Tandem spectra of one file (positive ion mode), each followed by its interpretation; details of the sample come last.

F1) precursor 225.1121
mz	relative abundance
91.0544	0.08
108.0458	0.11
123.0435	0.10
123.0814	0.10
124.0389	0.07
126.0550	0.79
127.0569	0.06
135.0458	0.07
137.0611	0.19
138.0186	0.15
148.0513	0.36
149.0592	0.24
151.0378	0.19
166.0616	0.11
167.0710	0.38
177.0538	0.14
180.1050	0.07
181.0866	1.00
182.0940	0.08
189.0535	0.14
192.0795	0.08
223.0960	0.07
C12H17O4+; most likely C12H16O4 as [M+H]+. No structure assigned. Retention 133 s.

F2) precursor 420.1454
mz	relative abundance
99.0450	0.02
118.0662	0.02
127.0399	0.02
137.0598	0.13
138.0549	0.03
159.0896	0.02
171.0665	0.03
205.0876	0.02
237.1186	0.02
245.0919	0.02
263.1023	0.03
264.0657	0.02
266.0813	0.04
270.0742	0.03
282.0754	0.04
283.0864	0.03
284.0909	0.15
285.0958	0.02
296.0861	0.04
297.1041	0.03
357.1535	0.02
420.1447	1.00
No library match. No confident formula. Fragments with one fitting formula: 138.0549 C7H8NO2+, 127.0399 C6H7O3+. Retention 136 s.

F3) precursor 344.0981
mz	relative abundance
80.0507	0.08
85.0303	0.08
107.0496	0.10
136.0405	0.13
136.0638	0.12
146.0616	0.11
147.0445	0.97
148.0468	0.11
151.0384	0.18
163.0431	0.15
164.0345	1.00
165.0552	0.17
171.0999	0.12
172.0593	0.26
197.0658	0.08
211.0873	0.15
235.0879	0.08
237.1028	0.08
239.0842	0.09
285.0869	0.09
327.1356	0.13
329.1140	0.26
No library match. No confident formula. Precursor loses C6H12O6 to 164.0345. Fragments with one fitting formula: 107.0496 C7H7O+. Retention 139 s.

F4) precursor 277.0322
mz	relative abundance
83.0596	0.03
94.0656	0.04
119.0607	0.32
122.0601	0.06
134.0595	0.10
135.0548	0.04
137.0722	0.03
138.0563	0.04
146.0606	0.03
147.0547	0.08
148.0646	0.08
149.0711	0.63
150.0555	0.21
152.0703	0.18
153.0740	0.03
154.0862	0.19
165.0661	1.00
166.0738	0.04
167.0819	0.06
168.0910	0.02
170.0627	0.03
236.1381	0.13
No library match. No confident formula. Retention 156 s.

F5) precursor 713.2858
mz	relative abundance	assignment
85.0291	0.13	C4H5O2+
85.0648	0.04	C5H9O+
91.0401	0.03
97.0297	0.03
127.0394	0.14	C6H7O3+
131.0854	0.05	C10H11+
145.0496	0.51	C6H9O4+
145.1020	0.03
146.0546	0.03
149.0965	0.10	C10H13O+
163.0609	0.47	C6H11O5+
163.1127	0.05	C11H15O+
165.0898	0.04
167.1086	0.11
191.1063	0.30	C12H15O2+
192.1108	0.04
197.1168	0.02
209.1180	0.52	C12H17O3+
210.1211	0.07
227.1280	1.00	C12H19O4+
228.1312	0.14
325.1122	0.12
Ion formula probably C30H49O19+. Retention 157 s.

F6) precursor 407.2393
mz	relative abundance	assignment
86.0982	0.09
128.1068	0.07	C7H14NO+
144.0112	0.11
158.0446	0.08	C6H8NO4+
159.0852	0.09
162.0224	0.31
164.1075	0.45	C10H14NO+
181.0479	0.08
194.1177	0.11	C11H16NO2+
196.1309	0.25
210.1133	0.12	C11H16NO3+
212.1263	0.24
230.1396	1.00	C11H20NO4+
231.1445	0.12
262.1115	0.08
271.1095	0.10
323.1973	0.88	C17H27N2O4+
324.1980	0.11
353.2049	0.16
371.2189	0.38	C18H31N2O6+
389.2280	0.09
391.1547	0.09
Ion formula probably C18H35N2O8+. Retention 161 s.

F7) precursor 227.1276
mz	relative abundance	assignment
79.0546	0.12	C6H7+
91.0549	0.28	C7H7+
93.0705	0.24	C7H9+
95.0492	0.09	C6H7O+
105.0698	0.26	C8H9+
107.0497	0.13	C7H7O+
107.0854	0.24	C8H11+
109.0647	0.10	C7H9O+
115.0556	0.09	C9H7+
121.0651	0.09	C8H9O+
129.0707	0.11	C10H9+
131.0861	0.51	C10H11+
142.0659	0.09
145.1019	0.28	C11H13+
147.0803	0.11	C10H11O+
149.0964	0.68	C10H13O+
163.1117	0.13	C11H15O+
165.0914	0.09	C10H13O2+
167.1072	0.10	C10H15O2+
173.0954	0.09
183.0919	1.00
191.1062	0.10
Ion formula C12H19O4+; adduct and structure open. Class: Fatty Acyls. Retention 162 s.

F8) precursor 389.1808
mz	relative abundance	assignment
85.0655	0.24	C5H9O+
107.0868	0.14	C8H11+
121.0648	0.10	C8H9O+
121.1022	0.16	C9H13+
131.0859	0.60	C10H11+
133.1012	0.09	C10H13+
135.1169	0.11	C10H15+
145.1020	0.24	C11H13+
149.0961	0.91	C10H13O+
150.0991	0.11
163.1117	0.38	C11H15O+
165.0917	0.24	C10H13O2+
167.0690	0.09
167.1072	0.56	C10H15O2+
173.0971	0.16	C12H13O+
178.0974	0.27
181.0872	0.12	C10H13O3+
191.1069	0.78	C12H15O2+
192.1082	0.09
209.1170	1.00	C12H17O3+
210.1224	0.17
227.1275	0.46
Tentatively 12:4+3O fatty acyl hexoside, O=C(O)CC1CCC(=O)C1CC=CCCOC1OC(CO)C(O)C(O)C1O or a related isomer (C18H28O9, [M+H]+). Class: Fatty Acyls. Retention 165 s.
Structure candidates for C18H28O9 [M+H]+, most likely first: 12:4+3O fatty acyl hexoside, O=C(O)CC1CCC(=O)C1CC=CCCOC1OC(CO)C(O)C(O)C1O: 0.26 | O=C(O)CC1CCC(=O)C1CC=CCCOC1C(CO)OC(O)C(O)C1O: 0.11 | CC=CC(CC1C(=O)CCC1CC(=O)O)OC1OC(CO)C(O)C(O)C1O: 0.09 | O=C(O)CC1CCC(=O)C1CC=CCCOCC1OC(O)C(O)C(O)C1O: 0.06 | something else: 0.48

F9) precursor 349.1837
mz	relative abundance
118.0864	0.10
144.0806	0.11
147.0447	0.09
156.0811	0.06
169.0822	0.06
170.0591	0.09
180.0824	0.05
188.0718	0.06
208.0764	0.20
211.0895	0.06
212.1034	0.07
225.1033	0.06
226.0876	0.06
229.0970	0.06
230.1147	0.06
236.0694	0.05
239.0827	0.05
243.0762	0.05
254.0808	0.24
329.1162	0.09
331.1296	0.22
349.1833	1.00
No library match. No confident formula. Fragments with one fitting formula: 118.0864 C5H12NO2+. Retention 168 s.

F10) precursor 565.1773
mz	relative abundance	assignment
85.0303	0.07
86.0974	0.04
99.0436	0.04
109.0307	0.05
127.0393	1.00	C6H7O3+
128.0422	0.07
131.0850	0.06	C10H11+
145.0495	0.17	C6H9O4+
145.1009	0.03
149.0984	0.05
163.1109	0.06
167.0703	0.05	C9H11O3+
167.1063	0.10	C10H15O2+
191.1067	0.12	C12H15O2+
209.1176	0.26	C12H17O3+
227.1281	0.21	C12H19O4+
271.0815	0.03
279.0930	0.04
288.1782	0.06
301.0731	0.03
339.1197	0.03
563.1851	0.05
C23H33O16+; most likely C23H32O16 as [M+H]+. No structure assigned. Retention 168 s.
Structure candidates for C23H32O16 [M+H]+, most likely first: Cc1occc(=O)c1OC1OC(COC(=O)CC(C)(O)CC(=O)O)C(O)C(O)C1OC1OCC(O)(CO)C1O: 0.40 | something else: 0.60

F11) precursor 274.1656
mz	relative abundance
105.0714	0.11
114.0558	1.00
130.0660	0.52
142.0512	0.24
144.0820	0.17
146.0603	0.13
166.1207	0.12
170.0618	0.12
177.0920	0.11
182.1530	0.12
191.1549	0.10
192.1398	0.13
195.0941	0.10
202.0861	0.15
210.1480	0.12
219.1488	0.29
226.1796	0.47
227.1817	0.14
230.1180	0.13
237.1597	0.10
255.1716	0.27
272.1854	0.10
Ion formula C13H24NO5+; adduct and structure open. A better scan would help confirm this. Retention 174 s.

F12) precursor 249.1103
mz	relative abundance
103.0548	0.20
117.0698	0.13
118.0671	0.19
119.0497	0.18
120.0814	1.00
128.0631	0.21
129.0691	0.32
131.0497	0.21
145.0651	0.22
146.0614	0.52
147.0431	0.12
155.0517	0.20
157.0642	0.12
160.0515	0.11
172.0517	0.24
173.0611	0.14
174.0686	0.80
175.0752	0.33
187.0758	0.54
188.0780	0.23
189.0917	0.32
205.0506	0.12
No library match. No confident formula. Fragments with one fitting formula: 120.0814 C8H10N+, 117.0698 C9H9+. Commonly read as 120.0814 (phenylalanine immonium), though other structures fit. Retention 179 s.

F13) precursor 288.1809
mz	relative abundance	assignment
82.0664	0.21
102.0563	0.11	C4H8NO2+
103.0557	0.10
128.0709	1.00	C6H10NO2+
130.0649	0.11	C9H8N+
144.0665	0.24	C6H10NO3+
146.0838	0.14
156.0818	0.15	C11H10N+
168.0798	0.13
172.0612	0.31	C7H10NO4+
174.0768	0.31	C7H12NO4+
177.0535	0.16
195.0922	0.18
197.0731	0.22
216.1020	0.10
223.0887	0.12
224.1654	0.11	C13H22NO2+
226.1826	0.10
229.0997	0.10
241.0965	0.14
259.1107	0.15
273.1231	0.10
C14H26NO5+; most likely C14H25NO5 as [M+H]+. No structure assigned. Retention 181 s.

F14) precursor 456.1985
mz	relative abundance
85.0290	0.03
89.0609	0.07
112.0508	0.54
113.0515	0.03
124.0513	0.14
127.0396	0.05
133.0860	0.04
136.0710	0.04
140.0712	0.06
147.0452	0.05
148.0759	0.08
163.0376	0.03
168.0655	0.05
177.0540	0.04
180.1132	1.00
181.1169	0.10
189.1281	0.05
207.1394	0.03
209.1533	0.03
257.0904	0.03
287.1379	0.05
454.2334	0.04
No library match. No confident formula. Fragments with one fitting formula: 148.0759 C9H10NO+, 140.0712 C7H10NO2+, 124.0513 C5H6N3O+, 112.0508 C4H6N3O+. Retention 192 s.

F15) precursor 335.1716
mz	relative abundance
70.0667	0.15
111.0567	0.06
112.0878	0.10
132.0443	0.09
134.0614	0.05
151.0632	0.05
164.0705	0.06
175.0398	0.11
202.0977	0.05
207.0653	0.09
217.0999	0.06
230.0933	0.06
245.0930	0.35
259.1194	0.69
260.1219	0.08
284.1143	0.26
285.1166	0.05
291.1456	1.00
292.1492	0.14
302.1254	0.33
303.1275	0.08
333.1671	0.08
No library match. Tentative formulas, best first: C16H23N4O4+, score 0.23. Fragments with one fitting formula: 132.0443 C8H6NO+. Retention 194 s.

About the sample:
Study organism: Rhinoceros
Instrument: maXis
Preparation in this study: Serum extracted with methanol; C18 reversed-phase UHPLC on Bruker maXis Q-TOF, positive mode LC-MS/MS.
Title: SD Zoo - Rhino serum - 2020
